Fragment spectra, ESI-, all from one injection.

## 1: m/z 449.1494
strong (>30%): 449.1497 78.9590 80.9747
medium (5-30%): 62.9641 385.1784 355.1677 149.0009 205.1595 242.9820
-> C19H31O8P2-; most likely C19H32O8P2 as [M-H]-. No structure assigned. CE 27.5.
Annotated peaks: 449.1497 = C19H31O8P2- (precursor); 355.1677 = C18H28O5P- (loss of CH3O3P); 205.1595 = C14H21O-; 149.0009 = C4H6O4P-; 80.9747 = H2O3P-; 78.9590 = O3P-

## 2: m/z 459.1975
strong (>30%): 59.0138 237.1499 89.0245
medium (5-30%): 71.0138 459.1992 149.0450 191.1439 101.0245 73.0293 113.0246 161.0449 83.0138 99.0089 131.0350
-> By mass alone: 113.0246 C5H5O3-, 101.0245 C4H5O3-, 99.0089 C4H3O3-, 89.0245 C3H5O3-, 83.0138 C4H3O2-, 73.0293 C3H5O2-, 71.0138 C3H3O2-, 59.0138 C2H3O2-. Commonly read as 89.0245 (lactate), though other structures fit. No formula scored well. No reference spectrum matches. CE 27.5.

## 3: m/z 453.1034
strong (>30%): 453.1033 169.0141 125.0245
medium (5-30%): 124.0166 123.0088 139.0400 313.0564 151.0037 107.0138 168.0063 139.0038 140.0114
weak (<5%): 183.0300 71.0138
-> [M-H]- of C20H22O12; a weak lead is COc1cc(O)cc(OC2OC(COC(=O)c3cc(O)c(O)c(O)c3)C(O)C(O)C2O)c1 or something close to it. Class: Organooxygen compounds. CE 27.5.
Annotated peaks: 453.1033 = C20H21O12- (precursor); 313.0564 = C13H13O9-; 183.0300 = C8H7O5-; 169.0141 = C7H5O5-; 168.0063 = C7H4O5-•; 140.0114 = C6H4O4-•; 139.0400 = C7H7O3-; 125.0245 = C6H5O3-; 124.0166 = C6H4O3-•; 71.0138 = C3H3O2-

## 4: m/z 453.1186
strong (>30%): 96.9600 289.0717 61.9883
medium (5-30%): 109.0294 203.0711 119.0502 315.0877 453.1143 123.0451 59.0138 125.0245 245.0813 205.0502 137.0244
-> Ion formula C24H21O9-; adduct and structure open. CE 27.5.
Annotated peaks: 315.0877 = C17H15O6-; 289.0717 = C15H13O6-; 205.0502 = C11H9O4-; 203.0711 = C12H11O3-; 137.0244 = C7H5O3-; 125.0245 = C6H5O3-; 123.0451 = C7H7O2-; 119.0502 = C8H7O-; 109.0294 = C6H5O2-; 59.0138 = C2H3O2-

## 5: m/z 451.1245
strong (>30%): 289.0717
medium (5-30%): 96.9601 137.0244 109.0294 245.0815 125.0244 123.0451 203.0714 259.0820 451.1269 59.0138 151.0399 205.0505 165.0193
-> [M-H]- of C21H24O11; a weak lead is Catechin 7-O-glucopyranoside, OCC1OC(Oc2cc(O)c3c(c2)OC(c2ccc(O)c(O)c2)C(O)C3)C(O)C(O)C1O or something close to it. Class: Flavonoids. CE 27.5.
Ranked candidates for C21H24O11 [M-H]-: 0.38 Catechin 7-O-glucopyranoside, OCC1OC(Oc2cc(O)c3c(c2)OC(c2ccc(O)c(O)c2)C(O)C3)C(O)C(O)C1O; 0.14 Catechin-5-O-glucoside, OCC1OC(Oc2cc(O)cc3c2CC(O)C(c2ccc(O)c(O)c2)O3)C(O)C(O)C1O; 0.48 not listed
Annotated peaks: 451.1269 = C21H23O11- (precursor); 289.0717 = C15H13O6-; 259.0820 = C11H15O7-; 245.0815 = C14H13O4-; 205.0505 = C11H9O4-; 203.0714 = C12H11O3-; 165.0193 = C8H5O4-; 151.0399 = C8H7O3-; 137.0244 = C7H5O3-; 125.0244 = C6H5O3-; 123.0451 = C7H7O2-; 109.0294 = C6H5O2-; 59.0138 = C2H3O2-

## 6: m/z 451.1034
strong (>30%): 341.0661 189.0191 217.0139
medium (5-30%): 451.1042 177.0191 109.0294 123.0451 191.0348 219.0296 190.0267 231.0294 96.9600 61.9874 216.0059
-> C24H19O9-; most likely C24H20O9 as [M-H]-. No structure assigned. Class: Flavonoids. CE 27.5.
Ranked candidates for C24H20O9 [M-H]-: 0.30 Cinchonain-Ib, O=C1CC(c2ccc(O)c(O)c2)c2c(cc(O)c3c2OC(c2ccc(O)c(O)c2)C(O)C3)O1; 0.21 cinchonain Id, O=C1CC(c2ccc(O)c(O)c2)c2c(O)cc3c(c2O1)CC(O)C(c1ccc(O)c(O)c1)O3; 0.05 O=C1CC(c2ccc(O)c(O)c2)c2c(cc3c(c2O)CC(O)C(c2ccc(O)c(O)c2)O3)O1; 0.44 not listed
Annotated peaks: 451.1042 = C24H19O9- (precursor); 341.0661 = C18H13O7-; 231.0294 = C12H7O5-; 219.0296 = C11H7O5-; 191.0348 = C10H7O4-; 190.0267 = C10H6O4-•; 177.0191 = C9H5O4-; 123.0451 = C7H7O2-; 109.0294 = C6H5O2-

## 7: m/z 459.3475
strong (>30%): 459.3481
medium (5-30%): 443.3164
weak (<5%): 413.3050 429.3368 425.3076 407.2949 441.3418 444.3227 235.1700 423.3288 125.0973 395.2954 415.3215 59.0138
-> Best ion formula, uncertain: C29H47O4-. CE 27.5.
Annotated peaks: 459.3481 = C29H47O4- (precursor); 443.3164 = C28H43O4- (loss of CH4); 429.3368 = C28H45O3- (loss of CH2O); 425.3076 = C28H41O3- (loss of CH6O); 423.3288 = C29H43O2- (loss of 2 H2O); 415.3215 = C27H43O3- (loss of C2H4O); 407.2949 = C28H39O2- (loss of CH8O2); 395.2954 = C27H39O2- (loss of C2H8O2); 235.1700 = C15H23O2-; 125.0973 = C8H13O-; 59.0138 = C2H3O2-

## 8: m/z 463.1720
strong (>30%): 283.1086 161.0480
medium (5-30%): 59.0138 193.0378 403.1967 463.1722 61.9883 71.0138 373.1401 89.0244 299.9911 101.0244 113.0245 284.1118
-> Losses from the precursor: C6H12O6 to 283.1086. Tentative formulas, best first: C22H27N2O9-, score 0.74. If C22H27N2O9-: assigned ions: 373.1401 C19H21N2O6-, 283.1086 C16H15N2O3-, 113.0245 C5H5O3-, 101.0244 C4H5O3-, 89.0244 C3H5O3-, 71.0138 C3H3O2-, 59.0138 C2H3O2-. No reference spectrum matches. CE 27.5.

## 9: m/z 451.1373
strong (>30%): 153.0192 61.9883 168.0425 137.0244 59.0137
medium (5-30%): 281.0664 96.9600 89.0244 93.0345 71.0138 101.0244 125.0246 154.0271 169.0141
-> By mass alone: 125.0246 C6H5O3-, 101.0244 C4H5O3-, 93.0345 C6H5O-, 89.0244 C3H5O3-, 71.0138 C3H3O2-, 59.0137 C2H3O2-. Commonly read as 93.0345 (phenolate), 89.0244 (lactate), though other structures fit. No formula scored well. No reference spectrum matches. CE 27.5.

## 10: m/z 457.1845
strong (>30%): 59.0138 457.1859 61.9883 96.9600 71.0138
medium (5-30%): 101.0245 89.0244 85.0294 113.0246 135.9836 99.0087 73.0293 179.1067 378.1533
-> By mass alone: 113.0246 C5H5O3-, 101.0245 C4H5O3-, 99.0087 C4H3O3-, 89.0244 C3H5O3-, 85.0294 C4H5O2-, 73.0293 C3H5O2-, 71.0138 C3H3O2-, 59.0138 C2H3O2-. Commonly read as 113.0246 (hexuronic acid or hexose fragment), 89.0244 (lactate), though other structures fit. No formula scored well. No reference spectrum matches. CE 27.5.

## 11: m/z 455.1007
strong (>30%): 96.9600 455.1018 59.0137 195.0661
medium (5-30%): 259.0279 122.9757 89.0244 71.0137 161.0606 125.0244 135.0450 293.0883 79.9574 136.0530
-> By mass alone: 125.0244 C6H5O3-, 89.0244 C3H5O3-, 71.0137 C3H3O2-, 59.0137 C2H3O2-. Commonly read as 89.0244 (lactate), though other structures fit. Tentative formulas, best first: C20H23O10S-, score 0.40. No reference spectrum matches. CE 27.5.

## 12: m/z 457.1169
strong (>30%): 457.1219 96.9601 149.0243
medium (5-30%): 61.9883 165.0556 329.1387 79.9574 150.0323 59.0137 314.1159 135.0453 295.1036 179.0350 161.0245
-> By mass alone: 59.0137 C2H3O2-. No formula scored well. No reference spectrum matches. CE 27.5.

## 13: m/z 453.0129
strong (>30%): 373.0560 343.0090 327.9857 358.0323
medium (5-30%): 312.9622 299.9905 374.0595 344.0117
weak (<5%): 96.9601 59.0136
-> C18H13O12S-; most likely C18H14O12S as [M-H]-. No structure assigned. CE 27.5.
Annotated peaks: 373.0560 = C18H13O9- (loss of SO3); 96.9601 = HO4S-; 59.0136 = C2H3O2-

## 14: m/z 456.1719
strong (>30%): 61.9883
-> Tentative formulas, best first: C17H30NO13-, score 0.83. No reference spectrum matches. CE 27.5.

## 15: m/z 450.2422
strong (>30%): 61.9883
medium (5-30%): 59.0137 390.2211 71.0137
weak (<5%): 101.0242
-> Losses from the precursor: C2H4O2 to 390.2211. By mass alone: 71.0137 C3H3O2-, 59.0137 C2H3O2-. Tentative formulas, best first: C24H37NO5P-, score 0.21. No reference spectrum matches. CE 27.5.

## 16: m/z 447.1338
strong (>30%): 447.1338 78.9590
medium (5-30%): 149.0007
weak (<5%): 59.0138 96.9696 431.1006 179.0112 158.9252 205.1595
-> Best ion formula, uncertain: C19H29O8P2-. CE 27.5.
Ranked candidates for C19H30O8P2 [M-H]-: 0.47 CC(C)(C)c1ccc(OP2(=O)OCC3(COP(=O)(O)OC3)CO2)c(C(C)(C)C)c1; 0.53 not listed
Annotated peaks: 447.1338 = C19H29O8P2- (precursor); 205.1595 = C14H21O-; 179.0112 = C5H8O5P-; 149.0007 = C4H6O4P-; 96.9696 = H2O4P-; 78.9590 = O3P-; 59.0138 = C2H3O2-

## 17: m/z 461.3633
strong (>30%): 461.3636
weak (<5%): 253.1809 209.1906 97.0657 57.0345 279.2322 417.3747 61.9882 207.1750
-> Best ion formula, uncertain: C29H49O4-. CE 27.5.
Annotated peaks: 461.3636 = C29H49O4- (precursor); 417.3747 = C28H49O2- (loss of CO2); 253.1809 = C15H25O3-; 209.1906 = C14H25O-; 207.1750 = C14H23O-; 97.0657 = C6H9O-; 57.0345 = C3H5O-

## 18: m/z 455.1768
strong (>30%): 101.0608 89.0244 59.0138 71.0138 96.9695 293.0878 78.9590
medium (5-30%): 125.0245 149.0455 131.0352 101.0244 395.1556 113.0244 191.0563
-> C18H31O13-; most likely C16H28O11 as [M+CH3COO]-. No structure assigned. CE 27.5.
Annotated peaks: 395.1556 = C16H27O11- (loss of C2H4O2); 293.0878 = C11H17O9-; 191.0563 = C7H11O6-; 149.0455 = C5H9O5-; 131.0352 = C5H7O4-; 125.0245 = C6H5O3-; 113.0244 = C5H5O3-; 101.0608 = C5H9O2-; 101.0244 = C4H5O3-; 89.0244 = C3H5O3-; 71.0138 = C3H3O2-; 59.0138 = C2H3O2-

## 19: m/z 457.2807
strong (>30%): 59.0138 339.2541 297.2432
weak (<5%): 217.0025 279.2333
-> C24H41O8-; most likely C23H40O6 as [M+HCOO]-. No structure assigned. CE 27.5.
Ranked candidates for C23H40O6 [M+HCOO]-: 0.12 CCCCCCC(CC=CCCCCCCCC(=O)OCC(=O)CO)OC(C)=O (in silico); 0.88 not listed
Annotated peaks: 339.2541 = C20H35O4-; 297.2432 = C18H33O3-; 279.2333 = C18H31O2-; 59.0138 = C2H3O2-

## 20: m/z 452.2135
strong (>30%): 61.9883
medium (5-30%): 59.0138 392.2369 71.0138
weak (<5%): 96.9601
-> Tentative formulas, best first: C19H34NO11-, score 0.89. If C19H34NO11-: fragments: 71.0138 C3H3O2-, 59.0138 C2H3O2-. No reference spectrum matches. CE 27.5.

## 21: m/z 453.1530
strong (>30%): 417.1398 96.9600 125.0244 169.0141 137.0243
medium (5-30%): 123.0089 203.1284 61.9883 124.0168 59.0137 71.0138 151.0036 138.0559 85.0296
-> By mass alone: 125.0244 C6H5O3-, 85.0296 C4H5O2-, 71.0138 C3H3O2-, 59.0137 C2H3O2-. No formula scored well. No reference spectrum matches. CE 27.5.

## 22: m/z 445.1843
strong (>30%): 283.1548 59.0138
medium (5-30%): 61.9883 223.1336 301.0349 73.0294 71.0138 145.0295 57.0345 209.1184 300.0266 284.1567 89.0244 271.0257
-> By mass alone: 89.0244 C3H5O3-, 73.0294 C3H5O2-, 71.0138 C3H3O2-, 59.0138 C2H3O2-, 57.0345 C3H5O-. No formula scored well. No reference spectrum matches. CE 27.5.

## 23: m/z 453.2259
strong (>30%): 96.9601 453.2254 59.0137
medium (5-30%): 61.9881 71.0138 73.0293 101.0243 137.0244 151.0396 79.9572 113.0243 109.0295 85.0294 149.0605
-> By mass alone: 113.0243 C5H5O3-, 109.0295 C6H5O2-, 101.0243 C4H5O3-, 85.0294 C4H5O2-, 73.0293 C3H5O2-, 71.0138 C3H3O2-, 59.0137 C2H3O2-. No formula scored well. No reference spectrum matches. CE 27.5.

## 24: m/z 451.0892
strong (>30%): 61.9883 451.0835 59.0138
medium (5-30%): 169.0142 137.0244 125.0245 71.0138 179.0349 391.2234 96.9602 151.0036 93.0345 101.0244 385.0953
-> By mass alone: 125.0245 C6H5O3-, 101.0244 C4H5O3-, 93.0345 C6H5O-, 71.0138 C3H3O2-, 59.0138 C2H3O2-. Tentative formulas, best first: C21H15N4O8-, score 0.20. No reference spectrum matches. CE 27.5.

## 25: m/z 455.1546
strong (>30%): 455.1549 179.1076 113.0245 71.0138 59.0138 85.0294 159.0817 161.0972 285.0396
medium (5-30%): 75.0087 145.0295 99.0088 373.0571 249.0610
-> Best ion formula, uncertain: C21H27O11-. CE 27.5.
Annotated peaks: 455.1549 = C21H27O11- (precursor); 179.1076 = C11H15O2-; 161.0972 = C11H13O-; 159.0817 = C11H11O-; 145.0295 = C9H5O2-; 113.0245 = C5H5O3-; 99.0088 = C4H3O3-; 85.0294 = C4H5O2-; 75.0087 = C2H3O3-; 71.0138 = C3H3O2-; 59.0138 = C2H3O2-

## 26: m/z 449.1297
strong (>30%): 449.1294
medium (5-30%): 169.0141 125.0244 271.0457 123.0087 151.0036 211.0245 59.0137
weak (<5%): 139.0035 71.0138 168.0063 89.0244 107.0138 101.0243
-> [M-H]- of C18H26O13; a weak lead is CC(O)(CO)C(O)COC1OC(COC(=O)c2cc(O)c(O)c(O)c2)C(O)C(O)C1O or something close to it. CE 27.5.
Annotated peaks: 449.1294 = C18H25O13- (precursor); 271.0457 = C11H11O8-; 211.0245 = C9H7O6-; 169.0141 = C7H5O5-; 168.0063 = C7H4O5-•; 125.0244 = C6H5O3-; 101.0243 = C4H5O3-; 89.0244 = C3H5O3-; 71.0138 = C3H3O2-; 59.0137 = C2H3O2-

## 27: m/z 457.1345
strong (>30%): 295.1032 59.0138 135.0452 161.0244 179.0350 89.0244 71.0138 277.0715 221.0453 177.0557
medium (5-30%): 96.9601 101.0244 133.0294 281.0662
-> Losses from the precursor: C6H12O6 to 277.0715, C12H20O10 to 133.0294. Tentative formulas, best first: C20H25O12-, score 0.79. If right, neutral C20H26O12, [M-H]-. If C20H25O12-: main product ions: 295.1032 C11H19O9-, 281.0662 C13H13O7-, 277.0715 C14H13O6-, 221.0453 C11H9O5-, 179.0350 C9H7O4-, 177.0557 C10H9O3-, 161.0244 C9H5O3-, 135.0452 C8H7O2-, 133.0294 C8H5O2-, 101.0244 C4H5O3-, 89.0244 C3H5O3-, 71.0138 C3H3O2-, 59.0138 C2H3O2-. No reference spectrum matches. CE 27.5.

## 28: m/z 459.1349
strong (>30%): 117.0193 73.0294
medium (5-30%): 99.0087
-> Best ion formula, uncertain: C16H27O15-. CE 27.5.
Annotated peaks: 117.0193 = C4H5O4-; 99.0087 = C4H3O3-; 73.0294 = C3H5O2-

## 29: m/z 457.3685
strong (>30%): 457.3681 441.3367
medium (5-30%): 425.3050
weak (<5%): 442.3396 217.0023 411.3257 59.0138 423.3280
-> Tentative formulas, best first: C30H49O3-, score 0.67. If C30H49O3-: peaks explained: 441.3367 C29H45O3-, 423.3280 C29H43O2-, 59.0138 C2H3O2-. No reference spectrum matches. CE 27.5.

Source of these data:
Species named by the depositors: Camellia sinensis
Instrument: Q Exactive
Project: Reference metabolome of Camellia sinensis, several tissues, redundant spectra removed
